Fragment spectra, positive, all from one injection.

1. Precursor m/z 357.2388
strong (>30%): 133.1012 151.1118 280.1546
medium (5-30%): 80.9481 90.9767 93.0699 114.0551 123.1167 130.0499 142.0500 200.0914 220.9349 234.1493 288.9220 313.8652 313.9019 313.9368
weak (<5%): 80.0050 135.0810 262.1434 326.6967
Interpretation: By mass alone: 151.1118 C10H15O+, 142.0500 C6H8NO3+, 133.1012 C10H13+, 114.0551 C5H8NO2+, 93.0699 C7H9+. Ranked ion formulas (unconfirmed): C18H33N2O5+ 0.55. The first would be C18H32N2O5 as [M+H]+. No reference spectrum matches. Elutes at 5.2 min.

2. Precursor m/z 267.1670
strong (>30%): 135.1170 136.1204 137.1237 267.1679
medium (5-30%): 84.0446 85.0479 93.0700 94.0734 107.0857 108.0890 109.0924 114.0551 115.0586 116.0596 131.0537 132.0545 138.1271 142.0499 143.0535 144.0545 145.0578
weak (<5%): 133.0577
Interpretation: By mass alone: 114.0551 C5H8NO2+, 84.0446 C4H6NO+. Formula: undetermined. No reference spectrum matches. Elutes at 5.3 min.

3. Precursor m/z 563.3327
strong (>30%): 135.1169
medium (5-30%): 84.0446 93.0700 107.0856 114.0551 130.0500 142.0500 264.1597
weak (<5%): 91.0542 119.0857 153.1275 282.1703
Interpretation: Ion formula probably C31H43N6O4+. Elutes at 5.4 min.

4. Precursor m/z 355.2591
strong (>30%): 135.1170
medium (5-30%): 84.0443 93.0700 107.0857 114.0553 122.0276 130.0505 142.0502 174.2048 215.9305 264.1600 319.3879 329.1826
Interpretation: Peaks explained: 142.0502 C6H8NO3+, 135.1170 C10H15+, 114.0553 C5H8NO2+, 107.0857 C8H11+. Ion formula probably C19H35N2O4+. Elutes at 5.4 min.

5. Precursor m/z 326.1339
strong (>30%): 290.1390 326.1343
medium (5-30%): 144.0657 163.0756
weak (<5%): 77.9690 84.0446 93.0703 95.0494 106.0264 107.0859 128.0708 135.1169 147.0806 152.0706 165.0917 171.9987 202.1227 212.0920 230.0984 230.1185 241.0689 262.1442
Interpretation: By mass alone: 144.0657 C6H10NO3+, 95.0494 C6H7O+. Formula: undetermined. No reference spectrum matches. Elutes at 5.6 min.

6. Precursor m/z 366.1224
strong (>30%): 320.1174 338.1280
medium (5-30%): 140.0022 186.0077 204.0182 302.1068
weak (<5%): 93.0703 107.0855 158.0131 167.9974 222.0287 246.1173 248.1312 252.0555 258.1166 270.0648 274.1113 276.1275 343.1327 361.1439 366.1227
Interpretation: Precursor loses CO to 338.1280, CH2O2 to 320.1174. Formula: undetermined. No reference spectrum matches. Elutes at 5.6 min.

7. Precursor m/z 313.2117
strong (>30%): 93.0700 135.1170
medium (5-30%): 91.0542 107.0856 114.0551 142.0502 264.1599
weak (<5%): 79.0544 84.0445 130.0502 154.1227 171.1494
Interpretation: Ranked ion formulas (unconfirmed): C16H29N2O4+ 0.58. The first would be C16H28N2O4 as [M+H]+. Assuming C16H29N2O4+: assigned ions: 135.1170 C10H15+, 107.0856 C8H11+, 93.0700 C7H9+. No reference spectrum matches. Elutes at 5.6 min.

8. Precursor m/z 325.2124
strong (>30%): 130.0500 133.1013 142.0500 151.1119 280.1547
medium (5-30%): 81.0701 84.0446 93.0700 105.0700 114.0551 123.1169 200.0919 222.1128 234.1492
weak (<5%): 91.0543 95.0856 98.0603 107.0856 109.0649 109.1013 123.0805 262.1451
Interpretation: Precursor loses C2H7N to 280.1547, C3H9NO2 to 234.1492. Ranked ion formulas (unconfirmed): C17H29N2O4+ 0.82. Assuming C17H29N2O4+: assigned ions: 280.1547 C15H22NO4+, 151.1119 C10H15O+, 142.0500 C6H8NO3+, 133.1013 C10H13+, 114.0551 C5H8NO2+, 93.0700 C7H9+. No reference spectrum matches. Elutes at 5.7 min.

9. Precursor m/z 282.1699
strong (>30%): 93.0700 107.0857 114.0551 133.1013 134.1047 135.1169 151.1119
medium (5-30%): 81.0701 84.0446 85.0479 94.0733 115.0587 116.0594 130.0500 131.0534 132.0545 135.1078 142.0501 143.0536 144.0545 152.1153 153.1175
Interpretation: Fragment formulas: 135.1169 C10H15+, 133.1013 C10H13+, 107.0857 C8H11+, 93.0700 C7H9+. C15H24NO4+; most likely C15H23NO4 as [M+H]+. No structure assigned. Elutes at 5.7 min.

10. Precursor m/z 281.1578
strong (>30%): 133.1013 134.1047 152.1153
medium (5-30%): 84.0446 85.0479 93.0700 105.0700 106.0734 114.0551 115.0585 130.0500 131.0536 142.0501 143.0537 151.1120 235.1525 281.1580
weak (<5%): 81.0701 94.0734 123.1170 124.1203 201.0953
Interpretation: Precursor loses C5H7NO3 to 152.1153. By mass alone: 151.1120 C10H15O+, 142.0501 C6H8NO3+, 133.1013 C10H13+, 114.0551 C5H8NO2+, 84.0446 C4H6NO+. Formula: undetermined. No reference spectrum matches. Elutes at 5.9 min.

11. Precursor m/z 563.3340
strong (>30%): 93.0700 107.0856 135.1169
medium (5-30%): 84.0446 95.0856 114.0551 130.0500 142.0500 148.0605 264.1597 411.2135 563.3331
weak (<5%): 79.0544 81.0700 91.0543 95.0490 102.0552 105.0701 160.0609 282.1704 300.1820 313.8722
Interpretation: Fragments: 148.0605 C5H10NO4+, 135.1169 C10H15+, 107.0856 C8H11+, 93.0700 C7H9+. Ion formula probably C31H43N6O4+. Elutes at 6.2 min.

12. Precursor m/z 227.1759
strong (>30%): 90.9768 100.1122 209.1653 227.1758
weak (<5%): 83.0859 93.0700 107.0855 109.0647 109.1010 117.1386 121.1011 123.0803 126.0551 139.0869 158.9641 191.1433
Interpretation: Precursor loses H2O to 209.1653. Main product ions: 209.1653 C12H21N2O+, 100.1122 C6H14N+, 83.0859 C6H11+. C12H23N2O2+; most likely C12H22N2O2 as [M+H]+. No structure assigned. Elutes at 6.6 min.
Candidates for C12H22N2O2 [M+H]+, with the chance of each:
1,8-diazacyclotetradecane-2,7-dione, O=C1CCCCC(=O)NCCCCCCN1: 59%
other: 41%

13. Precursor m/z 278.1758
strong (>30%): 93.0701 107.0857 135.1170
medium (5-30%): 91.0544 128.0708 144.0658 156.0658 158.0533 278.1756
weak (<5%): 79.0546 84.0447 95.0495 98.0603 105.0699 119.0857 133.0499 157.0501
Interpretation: Fragment formulas: 135.1170 C10H15+, 128.0708 C6H10NO2+, 107.0857 C8H11+, 93.0701 C7H9+. C16H24NO3+; most likely C16H23NO3 as [M+H]+. No structure assigned. Class: Carboxylic acids and derivatives. Elutes at 6.8 min.

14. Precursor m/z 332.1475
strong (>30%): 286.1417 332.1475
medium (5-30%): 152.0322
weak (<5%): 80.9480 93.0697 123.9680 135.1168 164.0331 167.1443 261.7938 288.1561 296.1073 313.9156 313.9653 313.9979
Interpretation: Precursor loses CH2O2 to 286.1417. Formula: undetermined. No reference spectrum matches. Elutes at 6.8 min.

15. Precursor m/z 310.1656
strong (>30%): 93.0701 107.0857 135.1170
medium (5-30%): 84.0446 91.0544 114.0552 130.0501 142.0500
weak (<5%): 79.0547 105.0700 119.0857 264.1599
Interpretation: Precursor loses C8H13NO5 to 107.0857. Ion formula probably C16H24NO5+. Elutes at 6.9 min.

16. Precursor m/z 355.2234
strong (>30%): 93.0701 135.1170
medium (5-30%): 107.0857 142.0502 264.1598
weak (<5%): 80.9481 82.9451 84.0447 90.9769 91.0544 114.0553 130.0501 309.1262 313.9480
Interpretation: Precursor loses C3H9NO2 to 264.1598. Ranked ion formulas (unconfirmed): C18H31N2O5+ 0.57. The first would be C18H30N2O5 as [M+H]+. Assuming C18H31N2O5+: fragment formulas: 135.1170 C10H15+, 93.0701 C7H9+. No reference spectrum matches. Elutes at 7.0 min.

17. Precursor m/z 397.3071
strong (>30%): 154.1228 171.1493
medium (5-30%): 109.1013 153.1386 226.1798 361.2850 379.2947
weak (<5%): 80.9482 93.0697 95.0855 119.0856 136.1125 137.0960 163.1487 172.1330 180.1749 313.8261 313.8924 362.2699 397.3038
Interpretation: Main product ions: 171.1493 C9H19N2O+, 154.1228 C9H16NO+. C22H41N2O4+; most likely C22H40N2O4 as [M+H]+. No structure assigned. Elutes at 8.4 min.
Candidates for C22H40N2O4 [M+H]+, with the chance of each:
NC(=O)CC1(CNC(=O)CCCCCCCCCCCC(=O)O)CCCCC1 (in silico): 11%
other: 89%

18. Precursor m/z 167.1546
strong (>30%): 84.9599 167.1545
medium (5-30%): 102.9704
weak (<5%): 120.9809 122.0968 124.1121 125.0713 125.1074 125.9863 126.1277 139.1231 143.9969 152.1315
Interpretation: Ion formula probably C10H19N2+. The call may need more than this one scan. Elutes at 9.1 min.

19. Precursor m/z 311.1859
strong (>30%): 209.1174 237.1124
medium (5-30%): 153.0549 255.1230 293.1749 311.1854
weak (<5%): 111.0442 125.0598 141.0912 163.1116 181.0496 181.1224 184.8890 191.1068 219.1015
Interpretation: Precursor loses C4H8 to 255.1230. Fragments: 255.1230 C13H19O5+, 237.1124 C13H17O4+, 209.1174 C12H17O3+, 153.0549 C8H9O3+. C17H27O5+; most likely C17H26O5 as [M+H]+. No structure assigned. Elutes at 9.1 min.

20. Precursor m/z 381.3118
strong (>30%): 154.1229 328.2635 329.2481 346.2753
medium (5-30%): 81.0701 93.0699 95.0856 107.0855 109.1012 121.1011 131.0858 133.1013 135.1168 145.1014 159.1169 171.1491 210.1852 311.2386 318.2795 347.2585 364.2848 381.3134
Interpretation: Precursor loses NH3 to 364.2848, H2O + NH3 to 346.2753. Ion formula probably C22H41N2O3+. The call may need more than this one scan. Elutes at 9.1 min.

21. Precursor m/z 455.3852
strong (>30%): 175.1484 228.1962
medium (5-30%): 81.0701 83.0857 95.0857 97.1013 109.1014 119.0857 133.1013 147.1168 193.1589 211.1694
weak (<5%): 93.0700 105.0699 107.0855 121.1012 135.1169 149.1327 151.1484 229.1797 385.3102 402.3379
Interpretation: Fragment formulas: 228.1962 C13H26NO2+, 193.1589 C13H21O+, 175.1484 C13H19+. Ion formula probably C26H51N2O4+. Elutes at 9.5 min.

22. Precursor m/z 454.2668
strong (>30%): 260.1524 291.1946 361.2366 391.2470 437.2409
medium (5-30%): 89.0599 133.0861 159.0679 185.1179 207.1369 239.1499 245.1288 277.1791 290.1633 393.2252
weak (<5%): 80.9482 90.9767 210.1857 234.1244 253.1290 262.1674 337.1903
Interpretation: Precursor loses NH3 to 437.2409. By mass alone: 133.0861 C6H13O3+, 89.0599 C4H9O2+. Formula: undetermined. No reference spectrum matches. Elutes at 9.7 min.

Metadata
Mass spectrometer: Q Exactive
Study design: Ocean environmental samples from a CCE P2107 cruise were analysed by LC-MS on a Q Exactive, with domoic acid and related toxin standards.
Method: Q Exactive
Run type: standard
Material: 7'-OH-L-NGG
Title: 220420 CCEP2107JA EnvMetabOrbi
Tags: Ocean
Accession: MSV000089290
